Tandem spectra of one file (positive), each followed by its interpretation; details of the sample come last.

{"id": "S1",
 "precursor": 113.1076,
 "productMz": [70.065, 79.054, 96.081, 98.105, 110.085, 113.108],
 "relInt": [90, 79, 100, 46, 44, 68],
 "ann": ["C4H8N+ (C2H5N lost)", "", "C6H10N+ (NH3 lost)", "", "", "precursor"]}
Call: Likely formula C6H12N2 ([M+H]+, ion C6H13N2+). Confidence 0.75. The spectrum may be mixed. tR 22.7 min. Energy setting: 40.
Chance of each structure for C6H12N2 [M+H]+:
  cyclohex-4-ene-1,2-diamine, NC1CC=CCC1N, p=14%
  1,2,3,3a,4,5,6,6a-octahydropyrrolo[2,3-c]pyrrole, C1CC2CNCC2N1, p=4%
  other, p=82%

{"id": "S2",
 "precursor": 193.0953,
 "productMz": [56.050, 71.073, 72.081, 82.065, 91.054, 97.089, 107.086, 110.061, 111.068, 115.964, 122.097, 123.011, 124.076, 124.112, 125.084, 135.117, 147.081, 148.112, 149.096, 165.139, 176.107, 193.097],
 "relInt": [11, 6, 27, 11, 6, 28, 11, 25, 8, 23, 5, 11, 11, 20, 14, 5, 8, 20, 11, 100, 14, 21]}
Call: Composition C8H14N2NaO2+; not identified further. This ion alone may not settle the call. The spectrum may be mixed. tR 22.7 min. Energy setting: 40.

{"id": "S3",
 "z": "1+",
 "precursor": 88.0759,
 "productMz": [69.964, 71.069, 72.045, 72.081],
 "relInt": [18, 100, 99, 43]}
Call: Likely formula C4H9NO ([M+H]+, ion C4H10NO+). tR 22.7 min. Energy setting: 40.

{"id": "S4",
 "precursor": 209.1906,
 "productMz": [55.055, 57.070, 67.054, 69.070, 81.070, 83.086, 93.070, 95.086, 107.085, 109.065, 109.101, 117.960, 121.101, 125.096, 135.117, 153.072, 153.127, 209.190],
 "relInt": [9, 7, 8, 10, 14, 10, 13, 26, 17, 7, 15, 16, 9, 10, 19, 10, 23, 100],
 "ann": ["C4H7+", "C4H9+", "C5H7+", "C5H9+", "C6H9+", "C6H11+", "C7H9+", "C7H11+", "C8H11+", "C7H9O+", "C8H13+", "", "C9H13+ (C5H12O lost)", "C8H13O+ (C6H12 lost)", "C10H15+ (C4H10O lost)", "", "C10H17O+ (C4H8 lost)", "precursor"]}
Call: Likely formula C14H24O ([M+H]+, ion C14H25O+). Confidence 0.82. The spectrum may be mixed. tR 22.7 min. Energy setting: 40.

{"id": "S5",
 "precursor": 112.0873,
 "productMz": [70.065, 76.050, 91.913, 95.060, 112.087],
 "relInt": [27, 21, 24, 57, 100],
 "ann": ["C4H8N+ (CH2N2 lost)", "", "", "C5H7N2+ (NH3 lost)", "precursor"]}
Call: Likely formula C5H9N3 ([M+H]+, ion C5H10N3+). Confidence 0.71. tR 22.7 min. Energy setting: 40.
Chance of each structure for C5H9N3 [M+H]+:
  Betazole, NCCc1ccn[nH]1, p=30%
  5-methyl-1,4-dihydropyrimidin-2-amine, CC1=CNC(N)=NC1, p=4%
  other, p=66%

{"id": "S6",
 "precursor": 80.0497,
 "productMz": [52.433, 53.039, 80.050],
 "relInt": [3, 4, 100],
 "ann": ["", "C4H5+ (HCN lost)", "precursor"]}
Call: Composition C5H6N+; not identified further. May be an in-source fragment. Confidence 0.98. tR 22.7 min. Energy setting: 40.

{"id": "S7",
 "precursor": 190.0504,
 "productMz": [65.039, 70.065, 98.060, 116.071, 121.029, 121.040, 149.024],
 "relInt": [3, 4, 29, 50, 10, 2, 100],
 "ann": ["", "", "", "", "C7H5O2+ (C3H3NO lost)", "", "C8H5O3+ (C2H3N lost)"]}
Call: Best ion formula, uncertain: C10H8NO3+. Confidence 0.86. The spectrum may be mixed. tR 22.7 min. Energy setting: 40.

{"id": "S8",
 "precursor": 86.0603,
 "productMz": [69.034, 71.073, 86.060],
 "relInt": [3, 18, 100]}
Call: Best ion formula, uncertain: C4H8NO+. May be an in-source fragment. tR 22.7 min. Energy setting: 40.

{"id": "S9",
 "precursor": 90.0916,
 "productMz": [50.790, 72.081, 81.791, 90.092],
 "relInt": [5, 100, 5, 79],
 "ann": ["", "C4H10N+ (H2O lost)", "", "precursor"]}
Call: Likely formula C4H11NO ([M+H]+, ion C4H12NO+). A better scan would help confirm this. Confidence 0.80. tR 22.8 min. Energy setting: 40.
Chance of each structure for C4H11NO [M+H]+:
  Dimethylethanolamine, CN(C)CCO, p=37%
  2-(ethylamino)ethanol, CCNCCO, p=7%
  N-methylpropan-1-amine oxide, CCC[NH+](C)[O-], p=6%
  other, p=50%

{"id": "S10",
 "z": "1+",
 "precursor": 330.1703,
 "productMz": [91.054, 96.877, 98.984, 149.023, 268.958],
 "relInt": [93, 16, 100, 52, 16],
 "ann": ["C7H7+", "", "", "C8H5O3+", ""]}
Call: Best ion formula, uncertain: C19H24NO4+. Confidence 0.80. tR 22.8 min. Energy setting: 40.

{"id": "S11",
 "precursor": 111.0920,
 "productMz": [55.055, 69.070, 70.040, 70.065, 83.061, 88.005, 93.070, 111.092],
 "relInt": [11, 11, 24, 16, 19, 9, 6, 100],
 "ann": ["C4H7+ (C2H4N2 lost)", "C5H9+ (CH2N2 lost)", "", "C4H8N+ (C2H3N lost)", "C4H7N2+ (C2H4 lost)", "", "", "precursor"]}
Call: Composition C6H11N2+; not identified further. Confidence 0.99. The spectrum may be mixed. tR 22.8 min. Energy setting: 40.

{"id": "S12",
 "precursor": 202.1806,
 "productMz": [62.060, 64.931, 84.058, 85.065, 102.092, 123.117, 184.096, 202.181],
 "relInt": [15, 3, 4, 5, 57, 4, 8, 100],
 "ann": ["C2H8NO+", "", "", "C5H9O+", "C5H12NO+", "C9H15+ (C2H9NO2 lost)", "", "precursor"]}
Call: Tentatively 4-Hydroxy-1-(2-hydroxyethyl)-2,2,6,6-tetramethylpiperidine, CC1(C)CC(O)CC(C)(C)N1CCO or a related isomer (C11H23NO2, [M+H]+). Confidence 0.52. tR 22.9 min. Energy setting: 40.
Chance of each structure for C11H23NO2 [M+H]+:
  4-Hydroxy-1-(2-hydroxyethyl)-2,2,6,6-tetramethylpiperidine, CC1(C)CC(O)CC(C)(C)N1CCO, p=39%
  1-(2-hydroxyethyl)-2,2,5,6-tetramethylpiperidin-4-ol, CC1C(O)CC(C)(C)N(CCO)C1C, p=4%
  1-(2-hydroxyethyl)-2,2,5,5-tetramethylpiperidin-4-ol, CC1(C)CN(CCO)C(C)(C)CC1O, p=4%
  other, p=53%

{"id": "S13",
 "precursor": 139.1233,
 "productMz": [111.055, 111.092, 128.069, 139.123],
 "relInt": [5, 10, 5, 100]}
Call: Composition C8H15N2+; not identified further. The spectrum may be mixed. tR 22.9 min. Energy setting: 40.

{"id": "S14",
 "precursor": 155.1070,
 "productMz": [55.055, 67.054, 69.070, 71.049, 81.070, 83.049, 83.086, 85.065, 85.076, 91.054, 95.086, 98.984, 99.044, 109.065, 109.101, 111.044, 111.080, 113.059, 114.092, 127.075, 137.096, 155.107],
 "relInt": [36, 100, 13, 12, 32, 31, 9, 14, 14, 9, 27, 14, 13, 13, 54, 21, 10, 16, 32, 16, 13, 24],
 "ann": ["C4H7+", "C5H7+ (C4H8O2 lost)", "C5H9+ (C4H6O2 lost)", "C4H7O+ (C5H8O lost)", "C6H9+ (C3H6O2 lost)", "C5H7O+ (C4H8O lost)", "C6H11+ (C3H4O2 lost)", "C5H9O+ (C4H6O lost)", "", "C7H7+ (C2H8O2 lost)", "C7H11+ (C2H4O2 lost)", "", "C5H7O2+ (C4H8 lost)", "C7H9O+ (C2H6O lost)", "C8H13+ (CH2O2 lost)", "C6H7O2+ (C3H8 lost)", "C7H11O+ (C2H4O lost)", "C6H9O2+ (C3H6 lost)", "", "C7H11O2+ (C2H4 lost)", "C9H13O+ (H2O lost)", "precursor"]}
Call: Likely formula C9H14O2 ([M+H]+, ion C9H15O2+). Confidence 0.84. tR 22.9 min. Energy setting: 40.

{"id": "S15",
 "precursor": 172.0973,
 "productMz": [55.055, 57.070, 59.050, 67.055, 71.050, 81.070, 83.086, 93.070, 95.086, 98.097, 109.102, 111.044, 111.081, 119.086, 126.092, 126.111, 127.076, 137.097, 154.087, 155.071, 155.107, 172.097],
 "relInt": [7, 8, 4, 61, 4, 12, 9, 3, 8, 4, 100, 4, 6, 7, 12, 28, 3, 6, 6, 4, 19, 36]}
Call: Composition C8H14NO3+; not identified further. The spectrum may be mixed. tR 22.9 min. Energy setting: 40.

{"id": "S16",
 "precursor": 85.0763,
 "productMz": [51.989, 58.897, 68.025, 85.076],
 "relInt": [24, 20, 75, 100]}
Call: Composition C4H9N2+; not identified further. May be an in-source fragment. tR 23.0 min. Energy setting: 40.

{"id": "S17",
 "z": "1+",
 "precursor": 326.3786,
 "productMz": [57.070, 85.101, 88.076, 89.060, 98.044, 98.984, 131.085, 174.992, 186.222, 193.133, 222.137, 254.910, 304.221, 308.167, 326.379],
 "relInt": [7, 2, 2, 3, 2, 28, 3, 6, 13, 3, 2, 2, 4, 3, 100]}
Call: Composition C22H48N+; not identified further. tR 23.0 min. Energy setting: 40.

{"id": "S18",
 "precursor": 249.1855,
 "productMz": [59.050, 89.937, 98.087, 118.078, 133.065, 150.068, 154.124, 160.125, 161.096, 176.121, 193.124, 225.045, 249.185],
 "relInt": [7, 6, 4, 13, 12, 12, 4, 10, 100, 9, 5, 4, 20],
 "ann": ["C3H7O+", "", "", "C9H10+•", "C9H9O+", "C9H10O2+•", "", "C12H16+•", "C11H13O+ (C5H12O lost)", "", "", "", "precursor"]}
Call: Likely formula C16H24O2 ([M+H]+, ion C16H25O2+). Confidence 0.75. tR 23.0 min. Energy setting: 40.

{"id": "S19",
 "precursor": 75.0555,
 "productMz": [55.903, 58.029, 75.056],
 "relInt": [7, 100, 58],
 "ann": ["", "C2H4NO+ (NH3 lost)", "precursor"]}
Call: Likely formula C2H6N2O ([M+H]+, ion C2H7N2O+). A better scan would help confirm this. Confidence 0.70. tR 23.0 min. Energy setting: 40.
Chance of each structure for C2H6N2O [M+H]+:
  Acethydrazide, CC(=O)NN, p=14%
  Glycinamide, NCC(N)=O, p=5%
  Methylurea, CNC(N)=O, p=4%
  other, p=77%

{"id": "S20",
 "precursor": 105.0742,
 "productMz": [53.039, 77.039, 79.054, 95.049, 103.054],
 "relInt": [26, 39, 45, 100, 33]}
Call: Best ion formula, uncertain: C4H10NO2+. The selected precursor is its M+1 isotope peak. The spectrum may be mixed. tR 23.2 min. Energy setting: 40.

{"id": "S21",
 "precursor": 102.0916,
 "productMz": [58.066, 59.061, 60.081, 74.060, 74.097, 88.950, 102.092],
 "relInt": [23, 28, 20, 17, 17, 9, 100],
 "ann": ["C3H8N+ (C2H4O lost)", "", "C3H10N+ (C2H2O lost)", "C3H8NO+ (C2H4 lost)", "C4H12N+ (CO lost)", "", "precursor"]}
Call: Composition C5H12NO+; not identified further. May be an in-source fragment. Confidence 1.00. The spectrum may be mixed. tR 23.2 min. Energy setting: 40.

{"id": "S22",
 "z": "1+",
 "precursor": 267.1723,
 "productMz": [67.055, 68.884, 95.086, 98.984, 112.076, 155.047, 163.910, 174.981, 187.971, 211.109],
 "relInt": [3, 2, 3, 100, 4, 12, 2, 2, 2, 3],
 "ann": ["", "", "", "H4O4P+", "", "C4H12O4P+", "", "", "", ""]}
Call: Likely Tributyl phosphate, CCCCOP(=O)(OCCCC)OCCCC (C12H27O4P, [M+H]+). Likely class: Organic phosphoric acids and derivatives. Confidence 0.90. tR 23.2 min. Energy setting: 40.
Chance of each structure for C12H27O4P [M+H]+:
  Tributyl phosphate, CCCCOP(=O)(OCCCC)OCCCC, p=90%
  other, p=10%

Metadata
Acquired on: Thermo Q Exactive HF-X Orbitrap
Sample metadata: run type: pooled QC; method: positive ion data-dependent MS/MS; material: Blood (serum); chromatography: HILIC; SeQuant ZIC- pHILIC (150 x 2.1mm,5um)
Study: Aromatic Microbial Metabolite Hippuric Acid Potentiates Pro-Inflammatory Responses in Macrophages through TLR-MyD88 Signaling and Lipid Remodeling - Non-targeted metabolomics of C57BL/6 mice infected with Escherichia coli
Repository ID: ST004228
